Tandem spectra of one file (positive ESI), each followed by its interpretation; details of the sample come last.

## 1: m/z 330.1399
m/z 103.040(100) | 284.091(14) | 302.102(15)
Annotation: Best ion formula, uncertain: C11H24NO10+. This ion alone may not settle the call. Retention time: 5.7 min.

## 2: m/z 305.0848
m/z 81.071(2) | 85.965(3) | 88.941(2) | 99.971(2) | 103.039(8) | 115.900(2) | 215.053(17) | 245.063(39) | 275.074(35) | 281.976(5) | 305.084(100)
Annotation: Best ion formula, uncertain: C10H18NaO9+. Retention time: 5.7 min.

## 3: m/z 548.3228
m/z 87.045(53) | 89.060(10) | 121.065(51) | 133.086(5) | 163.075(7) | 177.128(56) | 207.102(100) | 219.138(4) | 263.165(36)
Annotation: Likely Cc1cc(CCC(=O)OCCOCCOCCOC(=O)CCc2cc(C)c(O)c(C(C)(C)C)c2)ccc1O (C30H42O8, [M+NH4]+). Likely class: Benzene and substituted derivatives. Retention time: 5.8 min.
Candidates for C30H42O8 [M+NH4]+, with the chance of each: Cc1cc(CCC(=O)OCCOCCOCCOC(=O)CCc2cc(C)c(O)c(C(C)(C)C)c2)ccc1O, p=72%; something else, p=28%

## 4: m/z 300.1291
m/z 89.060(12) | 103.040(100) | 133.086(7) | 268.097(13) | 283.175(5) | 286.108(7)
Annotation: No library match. Ranked ion formulas (unconfirmed): C10H22NO9+ (68% of fragment height). Low-mass fragments fit 103.040 C4H7O3+, 89.060 C4H9O2+. Retention time: 5.8 min.

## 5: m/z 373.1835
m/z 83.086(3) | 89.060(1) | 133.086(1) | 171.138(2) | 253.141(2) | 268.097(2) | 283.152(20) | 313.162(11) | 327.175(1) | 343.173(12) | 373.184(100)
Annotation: Ion C16H30NaO8+, likely [M+Na]+ of C16H30O8; structure open. Retention time: 5.8 min.

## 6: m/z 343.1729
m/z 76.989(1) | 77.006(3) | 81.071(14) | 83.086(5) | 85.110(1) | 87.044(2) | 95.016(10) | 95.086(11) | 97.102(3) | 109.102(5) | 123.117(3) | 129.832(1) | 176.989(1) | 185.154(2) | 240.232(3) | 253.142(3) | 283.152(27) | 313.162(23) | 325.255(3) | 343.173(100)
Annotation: Ion C15H28NaO7+, likely [M+Na]+ of C15H28O7; structure open. This ion alone may not settle the call. Retention time: 5.8 min.

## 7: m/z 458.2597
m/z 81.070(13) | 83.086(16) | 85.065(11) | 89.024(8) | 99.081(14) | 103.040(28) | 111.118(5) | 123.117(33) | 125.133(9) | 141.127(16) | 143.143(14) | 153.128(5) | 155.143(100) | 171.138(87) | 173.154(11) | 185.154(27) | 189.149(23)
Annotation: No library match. Ranked ion formulas (unconfirmed): C19H40NO11+ (100% of fragment height). If right, neutral C19H36O11, [M+NH4]+. Low-mass fragments fit 123.117 C9H15+, 103.040 C4H7O3+, 99.081 C6H11O+, 83.086 C6H11+, 81.070 C6H9+. Retention time: 5.9 min.

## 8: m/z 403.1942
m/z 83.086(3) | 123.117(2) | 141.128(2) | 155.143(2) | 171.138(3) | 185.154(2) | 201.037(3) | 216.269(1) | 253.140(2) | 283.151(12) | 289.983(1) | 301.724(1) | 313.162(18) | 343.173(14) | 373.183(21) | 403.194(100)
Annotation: Best ion formula, uncertain: C17H32NaO9+. Retention time: 5.9 min.

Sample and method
Instrument: Q Exactive
Preparation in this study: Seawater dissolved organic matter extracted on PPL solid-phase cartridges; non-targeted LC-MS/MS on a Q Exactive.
Run type: pooled QC
Project: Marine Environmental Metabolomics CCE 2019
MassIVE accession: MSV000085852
